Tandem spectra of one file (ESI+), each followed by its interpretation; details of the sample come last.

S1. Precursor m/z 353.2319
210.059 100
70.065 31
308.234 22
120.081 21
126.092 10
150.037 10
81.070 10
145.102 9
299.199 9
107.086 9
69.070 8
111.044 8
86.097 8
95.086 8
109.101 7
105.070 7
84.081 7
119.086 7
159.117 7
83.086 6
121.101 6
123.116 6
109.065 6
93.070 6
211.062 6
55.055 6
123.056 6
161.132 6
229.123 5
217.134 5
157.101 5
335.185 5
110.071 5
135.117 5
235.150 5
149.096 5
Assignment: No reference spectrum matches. Formula: undetermined. Small ions: 145.102 C11H13+, 126.092 C7H12NO+, 120.081 C8H10N+, 107.086 C8H11+, 86.097 C5H12N+, 81.070 C6H9+, 70.065 C4H8N+, 69.070 C5H9+. Possible markers: 120.081 (phenylalanine immonium), 70.065 (proline immonium). Observed at 233 s.

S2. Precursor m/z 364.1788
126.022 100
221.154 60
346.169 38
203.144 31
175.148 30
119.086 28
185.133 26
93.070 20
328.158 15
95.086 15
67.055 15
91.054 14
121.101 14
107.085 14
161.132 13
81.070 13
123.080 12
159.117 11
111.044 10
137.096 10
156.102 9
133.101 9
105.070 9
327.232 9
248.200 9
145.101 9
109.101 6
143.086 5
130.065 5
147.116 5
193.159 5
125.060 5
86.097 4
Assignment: A weak lead: FA 14:2;O2 amide of taurine, C16H29NO6S, [M+H]+. Confidence 0.67. Observed at 234 s.

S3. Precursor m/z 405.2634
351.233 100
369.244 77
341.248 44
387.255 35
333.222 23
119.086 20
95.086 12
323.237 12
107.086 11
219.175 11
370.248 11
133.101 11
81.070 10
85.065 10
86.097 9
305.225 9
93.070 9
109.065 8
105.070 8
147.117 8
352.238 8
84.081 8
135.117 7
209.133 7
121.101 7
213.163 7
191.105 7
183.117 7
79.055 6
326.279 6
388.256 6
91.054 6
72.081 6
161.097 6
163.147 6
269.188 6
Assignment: Tentatively 3a-7,12-diketo-cholanic-acid, CC(CCC(=O)O)C1CCC2C3C(=O)CC4CC(O)CCC4(C)C3CC(=O)C12C or a related isomer (C24H36O5, [M+H]+). Confidence 0.69. Observed at 234 s.
Possible structures for C24H36O5 [M+H]+ (probability): 3a-7,12-diketo-cholanic-acid, CC(CCC(=O)O)C1CCC2C3C(=O)CC4CC(O)CCC4(C)C3CC(=O)C12C: 0.15 | 3alpha,11-Dihydroxy-12-oxo-5beta-chol-9(11)-en-24-oic Acid, CC(CCC(=O)O)C1CCC2C3CCC4CC(O)CCC4(C)C3=C(O)C(=O)C12C: 0.07 | not listed: 0.78

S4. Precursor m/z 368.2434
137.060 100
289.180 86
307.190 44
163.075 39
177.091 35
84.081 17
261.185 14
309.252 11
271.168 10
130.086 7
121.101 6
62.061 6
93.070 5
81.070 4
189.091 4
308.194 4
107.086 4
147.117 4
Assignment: Ion formula probably C20H34NO5+. This ion alone may not settle the call. Confidence 0.75. Observed at 234 s.

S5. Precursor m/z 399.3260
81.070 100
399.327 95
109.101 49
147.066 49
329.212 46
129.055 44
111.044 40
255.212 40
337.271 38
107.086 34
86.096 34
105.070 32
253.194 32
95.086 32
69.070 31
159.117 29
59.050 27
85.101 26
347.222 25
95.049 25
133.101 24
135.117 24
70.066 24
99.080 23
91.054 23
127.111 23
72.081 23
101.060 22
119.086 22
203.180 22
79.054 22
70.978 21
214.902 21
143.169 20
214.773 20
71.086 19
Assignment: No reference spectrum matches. Formula: undetermined. Small ions: 159.117 C12H15+, 109.101 C8H13+, 107.086 C8H11+, 105.070 C8H9+, 95.086 C7H11+, 86.096 C5H12N+, 81.070 C6H9+, 69.070 C5H9+. Possible markers: 86.096 (leucine or isoleucine immonium). Observed at 235 s.

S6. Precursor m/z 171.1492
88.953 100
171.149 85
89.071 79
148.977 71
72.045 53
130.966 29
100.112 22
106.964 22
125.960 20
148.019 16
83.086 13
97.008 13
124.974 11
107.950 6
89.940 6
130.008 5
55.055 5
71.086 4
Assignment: Ion C9H19N2O+, likely [M+H]+ of C9H18N2O; structure open. Much of the strong signal is not assigned to this ion. Observed at 236 s.

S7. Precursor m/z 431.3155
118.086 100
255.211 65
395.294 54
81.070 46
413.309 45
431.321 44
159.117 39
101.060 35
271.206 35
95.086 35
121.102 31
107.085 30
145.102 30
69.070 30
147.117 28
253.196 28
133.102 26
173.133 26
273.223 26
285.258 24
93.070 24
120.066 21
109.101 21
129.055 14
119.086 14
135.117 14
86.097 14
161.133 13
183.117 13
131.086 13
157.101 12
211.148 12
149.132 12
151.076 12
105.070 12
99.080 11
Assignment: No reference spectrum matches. Formula: undetermined. Neutral losses: 2 H2O to 395.294, C6H10O4 to 285.258. Small ions: 159.117 C12H15+, 145.102 C11H13+, 121.102 C9H13+, 118.086 C5H12NO2+, 107.085 C8H11+, 101.060 C5H9O2+, 95.086 C7H11+, 81.070 C6H9+. Observed at 237 s.

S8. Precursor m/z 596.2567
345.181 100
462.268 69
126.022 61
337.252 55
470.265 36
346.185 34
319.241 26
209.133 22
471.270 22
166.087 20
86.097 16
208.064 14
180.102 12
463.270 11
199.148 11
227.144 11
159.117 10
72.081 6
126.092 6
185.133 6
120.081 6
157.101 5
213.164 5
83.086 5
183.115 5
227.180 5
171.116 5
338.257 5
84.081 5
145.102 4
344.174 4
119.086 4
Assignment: Tentatively 3-Sulfocholyltaurine, CC(CCC(=O)NCCS(=O)(=O)O)C1CCC2C3C(O)CC4CC(OS(=O)(=O)O)CCC4(C)C3CC(O)C12C or a related isomer (C26H45NO10S2, [M+H]+). Likely class: Steroids and steroid derivatives. Confidence 0.51. Observed at 237 s.
Possible structures for C26H45NO10S2 [M+H]+ (probability): 3-Sulfocholyltaurine, CC(CCC(=O)NCCS(=O)(=O)O)C1CCC2C3C(O)CC4CC(OS(=O)(=O)O)CCC4(C)C3CC(O)C12C: 0.14 | CC(CCC(=O)NCCS(=O)(=O)O)C1CCC2C3C(OS(=O)(=O)O)CC4CC(O)CCC4(C)C3CC(O)C12C: 0.06 | CC(CCC(=O)NCCS(=O)(=O)O)C1CCC2C3C(OS(=O)(=O)O)C(O)C4CC(O)CCC4(C)C3CCC12C: 0.03 | not listed: 0.77

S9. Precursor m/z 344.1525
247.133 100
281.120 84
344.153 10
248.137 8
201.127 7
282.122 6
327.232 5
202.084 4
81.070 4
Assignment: Ion formula probably C16H26NO5S+. This scan alone may not settle the call. Confidence 0.72. Observed at 238 s.

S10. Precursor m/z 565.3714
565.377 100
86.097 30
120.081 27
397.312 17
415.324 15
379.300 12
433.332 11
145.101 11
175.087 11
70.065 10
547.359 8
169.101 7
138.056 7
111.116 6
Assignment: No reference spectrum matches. Formula: undetermined. Neutral losses: H2O to 547.359. Small ions: 169.101 C13H13+, 145.101 C11H13+, 120.081 C8H10N+, 111.116 C8H15+, 86.097 C5H12N+, 70.065 C4H8N+. Possible markers: 120.081 (phenylalanine immonium), 86.097 (leucine or isoleucine immonium), 70.065 (proline immonium). Observed at 239 s.

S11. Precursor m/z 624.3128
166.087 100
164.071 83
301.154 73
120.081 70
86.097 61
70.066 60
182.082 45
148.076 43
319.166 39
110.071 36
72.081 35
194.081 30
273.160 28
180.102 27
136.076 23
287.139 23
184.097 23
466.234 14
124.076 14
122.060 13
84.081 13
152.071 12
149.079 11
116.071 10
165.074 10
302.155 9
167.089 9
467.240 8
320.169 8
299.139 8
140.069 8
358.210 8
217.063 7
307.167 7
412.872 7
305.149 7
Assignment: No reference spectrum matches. Tentative formulas, best first: C30H46N3O11+ 0.15. Small ions: 136.076 C8H10NO+, 124.076 C7H10NO+, 122.060 C7H8NO+, 120.081 C8H10N+, 110.071 C5H8N3+, 86.097 C5H12N+, 72.081 C4H10N+, 70.066 C4H8N+. Possible markers: 136.076 (tyrosine immonium), 120.081 (phenylalanine immonium), 110.071 (histidine immonium). Observed at 239 s.

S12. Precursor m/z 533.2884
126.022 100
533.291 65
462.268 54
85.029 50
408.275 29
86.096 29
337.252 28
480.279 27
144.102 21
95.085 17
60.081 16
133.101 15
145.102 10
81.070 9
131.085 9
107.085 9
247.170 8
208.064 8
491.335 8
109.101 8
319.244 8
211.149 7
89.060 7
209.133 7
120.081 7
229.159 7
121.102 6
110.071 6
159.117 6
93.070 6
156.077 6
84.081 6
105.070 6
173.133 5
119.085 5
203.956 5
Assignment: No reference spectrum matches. Formula: undetermined. Small ions: 145.102 C11H13+, 144.102 C7H14NO2+, 133.101 C10H13+, 95.085 C7H11+, 86.096 C5H12N+, 85.029 C4H5O2+, 81.070 C6H9+, 60.081 C3H10N+. Possible markers: 86.096 (leucine or isoleucine immonium), 85.029 (the acylcarnitine marker). Observed at 239 s.

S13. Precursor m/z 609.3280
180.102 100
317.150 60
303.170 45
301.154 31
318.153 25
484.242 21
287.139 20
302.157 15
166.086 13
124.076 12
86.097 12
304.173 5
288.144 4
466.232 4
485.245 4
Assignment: Ion C33H45N4O7+, likely [M+H]+ of C33H44N4O7; structure open. Confidence 0.79. Observed at 240 s.
Possible structures for C33H44N4O7 [M+H]+ (probability): CCC1=C(C)C(Cc2[nH]c(Cc3[nH]c(CC4NC(=O)C(C)=C4CCO)c(C)c3CCC(=O)O)c(CCC(=O)O)c2C)NC1=O: 0.30 | CC=C1C(=O)NC(Cc2[nH]c(Cc3[nH]c(=CC4NC(=O)C(C)C4CC)c(=CO)c3CCC(=O)O)c(CCC(=O)O)c2C)C1C: 0.04 | CCC1C(=O)NC(Cc2[nH]c(Cc3[nH]c(C=C4NC(=O)C(C)C4CC)c(C)c3CCC(=O)O)c(CCC(=O)O)c2C)C1=CO: 0.04 | not listed: 0.62

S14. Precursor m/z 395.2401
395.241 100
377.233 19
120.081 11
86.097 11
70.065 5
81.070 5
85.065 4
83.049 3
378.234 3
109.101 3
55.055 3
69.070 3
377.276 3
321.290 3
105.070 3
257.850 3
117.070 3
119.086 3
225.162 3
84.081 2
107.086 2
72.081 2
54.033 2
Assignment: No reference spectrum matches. Formula: undetermined. Small ions: 120.081 C8H10N+, 109.101 C8H13+, 86.097 C5H12N+, 85.065 C5H9O+, 83.049 C5H7O+, 81.070 C6H9+, 70.065 C4H8N+, 55.055 C4H7+. Possible markers: 120.081 (phenylalanine immonium), 86.097 (leucine or isoleucine immonium), 70.065 (proline immonium). Observed at 240 s.

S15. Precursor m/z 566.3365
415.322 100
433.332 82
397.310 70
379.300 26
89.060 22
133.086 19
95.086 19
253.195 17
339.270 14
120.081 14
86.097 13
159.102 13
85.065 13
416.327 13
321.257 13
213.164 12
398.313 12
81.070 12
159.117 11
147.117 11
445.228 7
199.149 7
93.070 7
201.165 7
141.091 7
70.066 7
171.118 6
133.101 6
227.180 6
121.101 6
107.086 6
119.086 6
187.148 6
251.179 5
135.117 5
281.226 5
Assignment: Ion formula probably C27H52NO9S+. Observed at 242 s.

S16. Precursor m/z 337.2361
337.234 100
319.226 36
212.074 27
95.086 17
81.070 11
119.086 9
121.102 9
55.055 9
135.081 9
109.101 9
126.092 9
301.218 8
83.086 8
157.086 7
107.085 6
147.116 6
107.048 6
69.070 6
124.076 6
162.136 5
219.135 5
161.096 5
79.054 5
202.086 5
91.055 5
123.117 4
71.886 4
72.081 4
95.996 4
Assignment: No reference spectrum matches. Formula: undetermined. Neutral losses: H2O to 319.226. Small ions: 135.081 C9H11O+, 126.092 C7H12NO+, 121.102 C9H13+, 119.086 C9H11+, 109.101 C8H13+, 95.086 C7H11+, 81.070 C6H9+, 55.055 C4H7+. Observed at 242 s.
